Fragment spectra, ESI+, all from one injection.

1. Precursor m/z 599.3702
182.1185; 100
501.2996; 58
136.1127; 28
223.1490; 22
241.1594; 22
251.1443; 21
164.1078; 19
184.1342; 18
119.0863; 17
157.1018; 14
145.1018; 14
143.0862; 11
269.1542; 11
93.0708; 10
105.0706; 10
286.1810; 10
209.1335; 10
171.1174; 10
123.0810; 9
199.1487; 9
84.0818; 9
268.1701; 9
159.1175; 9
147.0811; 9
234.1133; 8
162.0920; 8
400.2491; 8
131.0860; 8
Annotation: Fragment formulas: 501.2996 C28H41N2O6+, 182.1185 C10H16NO2+, 136.1127 C9H14N+. Ion formula probably C34H51N2O7+. Confidence 0.78. tR 6.4 min.

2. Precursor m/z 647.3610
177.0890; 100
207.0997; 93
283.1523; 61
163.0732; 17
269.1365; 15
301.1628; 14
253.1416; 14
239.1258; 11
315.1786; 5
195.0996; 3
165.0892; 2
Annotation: Ion formula probably C24H47N12O9+. Confidence 0.54. tR 6.5 min.
Ranked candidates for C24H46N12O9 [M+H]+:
COCN(COC)c1nc(NCOCNc2nc(N(COC)COC)nc(N(COC)COC)n2)nc(N(COC)COC)n1 0.33
not listed 0.67

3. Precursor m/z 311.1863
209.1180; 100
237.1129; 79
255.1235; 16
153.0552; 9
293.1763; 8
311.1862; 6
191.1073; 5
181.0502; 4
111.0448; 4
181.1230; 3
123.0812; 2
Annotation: Main product ions: 293.1763 C17H25O4+, 255.1235 C13H19O5+, 237.1129 C13H17O4+, 209.1180 C12H17O3+, 191.1073 C12H15O2+, 153.0552 C8H9O3+. C17H27O5+; most likely C17H26O5 as [M+H]+. No structure assigned. Confidence 0.83. tR 6.5 min.

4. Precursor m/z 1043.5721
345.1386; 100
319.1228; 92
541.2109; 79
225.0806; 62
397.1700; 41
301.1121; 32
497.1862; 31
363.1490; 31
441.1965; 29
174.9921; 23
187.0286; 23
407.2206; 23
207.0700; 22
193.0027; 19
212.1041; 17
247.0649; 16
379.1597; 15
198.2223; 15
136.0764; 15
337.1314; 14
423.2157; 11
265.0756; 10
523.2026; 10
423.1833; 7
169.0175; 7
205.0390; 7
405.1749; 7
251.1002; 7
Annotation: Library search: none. Formula: undetermined. By mass alone: 136.0764 C8H10NO+. tR 6.4 min.

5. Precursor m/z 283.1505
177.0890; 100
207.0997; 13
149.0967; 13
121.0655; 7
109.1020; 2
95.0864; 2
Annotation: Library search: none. Formula: undetermined. tR 6.5 min.

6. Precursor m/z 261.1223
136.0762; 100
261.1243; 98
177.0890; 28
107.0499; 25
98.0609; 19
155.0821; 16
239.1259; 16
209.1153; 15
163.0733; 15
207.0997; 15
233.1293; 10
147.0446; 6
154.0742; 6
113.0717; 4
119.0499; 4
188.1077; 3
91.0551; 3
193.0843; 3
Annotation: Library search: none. Formula: undetermined. By mass alone: 136.0762 C8H10NO+, 107.0499 C7H7O+, 98.0609 C5H8NO+. tR 6.5 min.

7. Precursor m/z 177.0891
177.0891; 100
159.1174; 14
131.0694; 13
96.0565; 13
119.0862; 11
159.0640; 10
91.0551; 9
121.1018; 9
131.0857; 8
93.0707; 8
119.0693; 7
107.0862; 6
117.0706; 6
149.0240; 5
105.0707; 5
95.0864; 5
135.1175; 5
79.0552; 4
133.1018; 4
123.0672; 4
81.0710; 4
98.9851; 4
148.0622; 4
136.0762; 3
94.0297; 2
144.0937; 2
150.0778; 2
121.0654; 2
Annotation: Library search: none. Formula: undetermined. Losses from the precursor: HCN to 150.0778. By mass alone: 121.1018 C9H13+, 107.0862 C8H11+, 93.0707 C7H9+. tR 6.5 min.

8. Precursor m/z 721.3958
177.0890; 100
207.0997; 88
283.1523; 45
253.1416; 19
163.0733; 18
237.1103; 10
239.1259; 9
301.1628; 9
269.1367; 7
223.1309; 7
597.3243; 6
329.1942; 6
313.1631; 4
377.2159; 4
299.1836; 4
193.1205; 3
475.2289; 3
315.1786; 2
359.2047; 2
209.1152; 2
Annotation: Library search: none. Formula candidates: C40H58NaO10+, score 0.27. tR 6.4 min.

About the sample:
Listed for the study as a whole: Epicoccum, Bacillus
Mass spectrometer: Q Exactive
Preparation in this study: Crude extracts of 1 L cultures grown for 1 week; analysed on a Q Exactive mass spectrometer.
This injection: material: crude extract of culture; time: 1 week
Data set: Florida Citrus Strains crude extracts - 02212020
